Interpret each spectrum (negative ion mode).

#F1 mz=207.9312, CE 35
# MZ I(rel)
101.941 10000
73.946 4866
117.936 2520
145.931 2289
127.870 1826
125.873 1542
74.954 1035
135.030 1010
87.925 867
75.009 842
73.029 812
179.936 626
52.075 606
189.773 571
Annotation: Likely inorganic or metal-containing ion. Confidence 0.80. Retention 2.1 min.

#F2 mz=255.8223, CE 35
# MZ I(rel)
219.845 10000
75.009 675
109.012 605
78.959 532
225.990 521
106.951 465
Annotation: Likely inorganic or metal-containing ion. Confidence 0.65. Retention 2.1 min.

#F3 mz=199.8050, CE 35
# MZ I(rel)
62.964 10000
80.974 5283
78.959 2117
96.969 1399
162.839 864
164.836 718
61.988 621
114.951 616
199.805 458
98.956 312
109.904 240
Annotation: Likely inorganic or metal-containing ion. Confidence 0.80. Retention 2.1 min.

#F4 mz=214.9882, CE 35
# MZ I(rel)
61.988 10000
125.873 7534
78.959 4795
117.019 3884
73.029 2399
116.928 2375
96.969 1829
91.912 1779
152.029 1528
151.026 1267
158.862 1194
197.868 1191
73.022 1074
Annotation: Likely inorganic or metal-containing ion. A better scan would help confirm this. Confidence 0.78. Retention 2.0 min.

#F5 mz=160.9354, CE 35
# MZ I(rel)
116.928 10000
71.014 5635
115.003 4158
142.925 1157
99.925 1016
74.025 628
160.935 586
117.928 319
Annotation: Probably not a sample metabolite as such: iron adduct ion, FeCH3N3OS-. Confidence 0.95. Retention 2.1 min.

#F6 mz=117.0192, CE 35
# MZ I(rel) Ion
73.029 10000 C3H5O2-
99.925 7407
117.019 1432 C4H5O4- (precursor)
99.008 701 C4H3O3-
Annotation: [M-H]- of C4H6O4, probably Succinic acid, O=C(O)CCC(=O)O. Confidence 0.75. The spectrum may be mixed. Retention 2.1 min.
Structure candidates for C4H6O4 [M-H]-, most likely first: Succinic acid, O=C(O)CCC(=O)O: 75% | not listed: 25%

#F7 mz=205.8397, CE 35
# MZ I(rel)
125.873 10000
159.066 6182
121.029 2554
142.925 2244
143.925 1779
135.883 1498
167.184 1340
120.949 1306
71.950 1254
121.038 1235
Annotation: Likely inorganic or metal-containing ion. A better scan would help confirm this. Confidence 0.78. Retention 2.1 min.

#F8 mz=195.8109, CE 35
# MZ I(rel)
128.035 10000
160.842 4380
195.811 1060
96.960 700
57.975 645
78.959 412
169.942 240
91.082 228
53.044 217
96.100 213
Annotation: Likely inorganic or metal-containing ion. Confidence 0.80. The spectrum may be mixed. Retention 2.1 min.

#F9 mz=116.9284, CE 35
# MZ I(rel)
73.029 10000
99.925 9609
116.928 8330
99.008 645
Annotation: Likely inorganic or metal-containing ion. A better scan would help confirm this. Confidence 0.78. Retention 2.0 min.

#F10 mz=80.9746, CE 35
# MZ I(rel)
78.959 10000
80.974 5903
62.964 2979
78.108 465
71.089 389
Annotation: The ion is H2O3P-. Possibly formed in the source. Retention 2.0 min.

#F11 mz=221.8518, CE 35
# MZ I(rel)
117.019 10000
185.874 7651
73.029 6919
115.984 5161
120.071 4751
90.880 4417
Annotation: Likely inorganic or metal-containing ion. A better scan would help confirm this. Confidence 0.78. Retention 2.1 min.

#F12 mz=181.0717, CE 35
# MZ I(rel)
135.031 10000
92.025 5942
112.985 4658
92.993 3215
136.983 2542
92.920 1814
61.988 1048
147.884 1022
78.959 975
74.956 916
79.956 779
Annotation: Best ion formula, uncertain: C6H13O6-. A better scan would help confirm this. Much of the strong signal is not assigned to this ion. Retention 2.1 min.

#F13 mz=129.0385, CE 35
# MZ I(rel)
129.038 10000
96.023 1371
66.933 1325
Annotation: Best ion formula, uncertain: C5H6NO3-. What was isolated is the M+1 isotope of that ion. Retention 2.0 min.

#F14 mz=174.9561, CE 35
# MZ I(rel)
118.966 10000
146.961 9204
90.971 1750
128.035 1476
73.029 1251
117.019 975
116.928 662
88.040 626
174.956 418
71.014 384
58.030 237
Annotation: Probably not a sample metabolite as such: calcium adduct ion, CaC3H3O6-. Confidence 0.89. Retention 2.1 min.

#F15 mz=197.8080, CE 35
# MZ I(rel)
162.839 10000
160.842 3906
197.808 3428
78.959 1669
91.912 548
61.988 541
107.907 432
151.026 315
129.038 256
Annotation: Likely inorganic or metal-containing ion. A better scan would help confirm this. Confidence 0.77. Retention 2.0 min.

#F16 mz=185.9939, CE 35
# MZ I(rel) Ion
128.035 10000 C5H6NO3-
57.975 1458
78.959 645 CClO2-
61.074 449
Annotation: Ion C5H6ClNNaO3-, likely [M+Na-2H]- of C5H8ClNO3; structure open. This ion alone may not settle the call. Confidence 0.74. Retention 2.0 min.

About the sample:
Species: Homo sapiens
Acquired on: Thermo Fusion Tribrid Orbitrap
Preparation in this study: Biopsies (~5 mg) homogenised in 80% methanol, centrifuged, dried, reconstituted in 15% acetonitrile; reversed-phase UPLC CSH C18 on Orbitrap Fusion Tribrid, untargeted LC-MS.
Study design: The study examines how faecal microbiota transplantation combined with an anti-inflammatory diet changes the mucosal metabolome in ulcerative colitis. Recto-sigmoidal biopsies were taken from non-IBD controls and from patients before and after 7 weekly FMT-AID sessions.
Clinical group: ulcerative colitis
Treatment: after FMT-AID
Material: colon biopsy
Sample metadata: chromatography: Reversed phase; ACQUITY UPLC CSH C18 (100 x 1 mm, 1.7 um)
Project: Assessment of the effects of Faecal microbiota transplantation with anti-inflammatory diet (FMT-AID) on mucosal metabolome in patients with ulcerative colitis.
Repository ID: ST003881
